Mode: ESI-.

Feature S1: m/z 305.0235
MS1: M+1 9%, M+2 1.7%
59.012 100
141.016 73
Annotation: Reads as salt cluster ion (C8H12O8Na3-). Confidence 0.89. Retention 0.2 min.

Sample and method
Sample origin: Homo sapiens
Mass spectrometer: Thermo Scientific Q Exactive Orbitrap
This injection: method: lipidomics negative mode; clinical group: secondary progressive multiple sclerosis; time: run-in end (before transplantation); material: cerebrospinal fluid; treatment: intracerebroventricular transplantation of allogeneic neural stem cells; time group: REND
Study: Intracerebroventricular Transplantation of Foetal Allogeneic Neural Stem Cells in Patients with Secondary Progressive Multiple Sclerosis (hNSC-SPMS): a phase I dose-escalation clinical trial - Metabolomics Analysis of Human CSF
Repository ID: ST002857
